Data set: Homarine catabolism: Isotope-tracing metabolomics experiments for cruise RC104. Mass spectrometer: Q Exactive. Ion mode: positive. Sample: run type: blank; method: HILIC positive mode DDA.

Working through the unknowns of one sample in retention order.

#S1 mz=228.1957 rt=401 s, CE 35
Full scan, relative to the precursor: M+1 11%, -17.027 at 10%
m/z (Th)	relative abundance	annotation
67.0550	33.6	C5H7+
69.0705	22.4	C5H9+
71.0498	19.4	C4H7O+
81.0705	44.5	C6H9+
83.0861	36.3	C6H11+
95.0496	28.2	C6H7O+
95.0860	100.0	C7H11+
109.1015	58.5	C8H13+
128.9537	22.2
141.0005	78.4
170.0271	50.0
175.1480	71.5	C13H19+
193.1588	33.0	C13H21O+
228.1955	33.2	precursor
Assignment: Likely formula C13H25NO2 ([M+H]+, ion C13H26NO2+).
Candidates for C13H25NO2 [M+H]+, with the chance of each: 33% 13-aminotridec-8-enoic acid, NCCCCC=CCCCCCCC(=O)O; 67% something else

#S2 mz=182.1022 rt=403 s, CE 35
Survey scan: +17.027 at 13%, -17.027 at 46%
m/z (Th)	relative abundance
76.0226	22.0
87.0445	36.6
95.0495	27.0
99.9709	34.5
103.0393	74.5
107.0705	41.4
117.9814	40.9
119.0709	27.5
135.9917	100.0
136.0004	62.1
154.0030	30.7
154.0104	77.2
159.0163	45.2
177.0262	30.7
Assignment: Tentative composition C6H16NO5+. A better scan would help confirm this.

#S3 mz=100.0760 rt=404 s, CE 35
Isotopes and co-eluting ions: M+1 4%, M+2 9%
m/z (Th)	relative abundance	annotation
55.0550	1.9	C4H7+
56.9598	0.6
57.0707	0.6	C4H9+
58.0295	2.9	C2H4NO+
69.0341	2.3	C4H5O+
69.8947	0.6
72.0451	8.1	C3H6NO+
72.0815	2.2	C4H10N+
76.1056	0.8
82.0657	2.3	C5H8N+
83.0498	1.5	C5H7O+
83.0862	3.4
98.0604	1.0
100.0761	100.0	precursor
Assignment: Likely formula C5H9NO ([M+H]+, ion C5H10NO+).
Candidates for C5H9NO [M+H]+, with the chance of each: 16% Butyl isocyanate, CCCCN=C=O; 7% 4-ethylazetidin-2-one, CCC1CC(=O)N1; 77% something else

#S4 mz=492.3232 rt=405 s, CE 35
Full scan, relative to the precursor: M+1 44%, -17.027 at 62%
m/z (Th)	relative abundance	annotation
86.9088	16.4
125.8836	16.5
127.9857	18.3
214.8738	21.0
251.0468	79.0	C12H12O4P+
271.7025	24.0
291.9341	20.3
307.1097	46.8	C16H20O4P+
327.8372	16.3
363.1721	100.0	C20H28O4P+
419.2331	78.3
475.2984	28.7	C28H44O4P+
Assignment: [M+NH4]+ of C28H43O4P; best candidate, uncertain: bis(2,4-ditert-butylphenyl) hydrogen phosphate, CC(C)(C)c1ccc(OP(=O)(O)Oc2ccc(C(C)(C)C)cc2C(C)(C)C)c(C(C)(C)C)c1. A better scan would help confirm this.
Candidates for C28H43O4P [M+NH4]+, with the chance of each: 59% bis(2,4-ditert-butylphenyl) hydrogen phosphate, CC(C)(C)c1ccc(OP(=O)(O)Oc2ccc(C(C)(C)C)cc2C(C)(C)C)c(C(C)(C)C)c1; 3% bis(2,6-ditert-butylphenyl) hydrogen phosphate, CC(C)(C)c1cccc(C(C)(C)C)c1OP(=O)(O)Oc1c(C(C)(C)C)cccc1C(C)(C)C; 3% CC(C)(C)CC(C)(C)c1ccc(OP(=O)(O)Oc2ccc(C(C)(C)CC(C)(C)C)cc2)cc1; 35% something else

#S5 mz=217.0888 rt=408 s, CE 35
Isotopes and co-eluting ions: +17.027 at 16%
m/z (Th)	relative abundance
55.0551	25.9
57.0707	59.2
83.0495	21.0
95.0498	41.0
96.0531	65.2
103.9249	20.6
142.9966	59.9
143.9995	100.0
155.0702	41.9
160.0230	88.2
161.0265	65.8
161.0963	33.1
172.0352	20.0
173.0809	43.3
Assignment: Losses from the precursor: C4H8 to 161.0265. Formula: undetermined. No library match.

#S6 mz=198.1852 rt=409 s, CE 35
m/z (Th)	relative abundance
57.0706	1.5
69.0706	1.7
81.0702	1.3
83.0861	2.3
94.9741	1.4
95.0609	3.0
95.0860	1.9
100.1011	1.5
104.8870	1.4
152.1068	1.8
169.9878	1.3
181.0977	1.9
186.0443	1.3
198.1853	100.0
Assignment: The ion is C12H24NO+. The spectrum may be mixed.

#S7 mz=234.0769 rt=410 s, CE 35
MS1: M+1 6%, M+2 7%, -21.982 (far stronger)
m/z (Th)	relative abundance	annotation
112.0736	17.4	C4H11NNaO+
128.9537	2.9
144.9930	74.4	C3H6NaO3S+
163.0035	3.4	C3H8NaO4S+
178.1225	8.6
186.0194	3.7
187.8828	13.5
210.8991	8.2
218.1535	2.7
234.0770	100.0	precursor
Assignment: [M+Na]+ of C7H17NO4S; best candidate, uncertain: C[N+](C)(CCO)CCCS(=O)(=O)[O-]. Likely class: Organic sulfonic acids and derivatives.
Candidates for C7H17NO4S [M+Na]+, with the chance of each: 54% C[N+](C)(CCO)CCCS(=O)(=O)[O-]; 46% something else

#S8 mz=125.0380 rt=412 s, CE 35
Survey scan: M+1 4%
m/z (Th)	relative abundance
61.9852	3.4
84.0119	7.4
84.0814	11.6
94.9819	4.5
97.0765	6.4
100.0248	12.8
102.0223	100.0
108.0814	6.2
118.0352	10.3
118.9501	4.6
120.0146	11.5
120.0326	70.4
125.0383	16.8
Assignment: Formula: undetermined. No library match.

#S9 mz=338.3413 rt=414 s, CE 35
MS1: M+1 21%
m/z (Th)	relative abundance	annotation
57.0706	18.9	C4H9+
69.0706	33.6	C5H9+
71.0862	16.2	C5H11+
81.0705	18.1	C6H9+
83.0861	32.5	C6H11+
95.0860	15.9	C7H11+
97.1016	26.1	C7H13+
109.1015	11.3	C8H13+
111.1171	11.9	C8H15+
114.0916	10.1	C6H12NO+
135.1168	12.1	C10H15+
303.3041	18.4
321.3148	25.6
338.3414	100.0	precursor
Assignment: Likely formula C22H43NO ([M+H]+, ion C22H44NO+). Likely class: Fatty Acyls.

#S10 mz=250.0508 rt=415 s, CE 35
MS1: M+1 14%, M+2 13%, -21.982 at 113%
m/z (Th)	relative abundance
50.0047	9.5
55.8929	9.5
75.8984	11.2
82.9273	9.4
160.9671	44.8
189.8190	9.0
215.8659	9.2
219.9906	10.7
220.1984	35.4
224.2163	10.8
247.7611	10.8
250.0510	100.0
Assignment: Reads as inorganic or metal-containing ion.

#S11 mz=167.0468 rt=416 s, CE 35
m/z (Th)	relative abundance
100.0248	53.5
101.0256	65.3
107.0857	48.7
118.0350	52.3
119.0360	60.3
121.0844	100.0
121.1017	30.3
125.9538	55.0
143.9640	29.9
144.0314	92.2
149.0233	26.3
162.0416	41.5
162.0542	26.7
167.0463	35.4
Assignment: Formula: undetermined. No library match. The spectrum may be mixed.

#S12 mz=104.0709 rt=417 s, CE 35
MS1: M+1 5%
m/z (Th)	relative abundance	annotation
57.0342	24.0	C3H5O+
58.0659	13.4	C3H8N+
59.0148	4.4
62.9297	11.0
75.9152	4.2
83.0138	5.5
86.0606	100.0	C4H8NO+
86.9217	5.4
104.0710	80.6	precursor
Assignment: Likely 3-aminoisobutanoic acid, CC(CN)C(=O)O (C4H9NO2, [M+H]+).
Candidates for C4H9NO2 [M+H]+, with the chance of each: 79% 3-aminoisobutanoic acid, CC(CN)C(=O)O; 21% something else

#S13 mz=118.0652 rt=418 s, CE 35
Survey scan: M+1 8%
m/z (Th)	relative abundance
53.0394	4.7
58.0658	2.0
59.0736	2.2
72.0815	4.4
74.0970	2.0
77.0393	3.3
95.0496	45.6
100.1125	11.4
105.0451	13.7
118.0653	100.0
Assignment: Tentative composition C8H8N+.

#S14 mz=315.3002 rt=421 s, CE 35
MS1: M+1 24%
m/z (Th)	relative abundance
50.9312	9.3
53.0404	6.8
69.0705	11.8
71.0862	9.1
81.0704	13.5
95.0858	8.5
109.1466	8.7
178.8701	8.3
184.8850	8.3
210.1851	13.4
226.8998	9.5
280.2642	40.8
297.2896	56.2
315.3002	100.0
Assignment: The ion is C18H39N2O2+.

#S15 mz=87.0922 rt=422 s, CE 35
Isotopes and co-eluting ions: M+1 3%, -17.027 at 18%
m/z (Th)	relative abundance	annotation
53.0394	3.2
58.0659	3.1
70.0658	100.0	C4H8N+
87.0922	22.2	precursor
Assignment: Likely formula C4H10N2 ([M+H]+, ion C4H11N2+).
Candidates for C4H10N2 [M+H]+, with the chance of each: 11% 2-methylprop-1-ene-1,1-diamine, CC(C)=C(N)N; 4% 1-imino-2-methylpropan-2-amine, CC(C)(N)C=N; 4% but-3-ene-1,1-diamine, C=CCC(N)N; 4% 2-(methylideneamino)propan-2-amine, C=NC(C)(C)N; 3% pyrrolidin-3-amine, NC1CCNC1; 74% something else
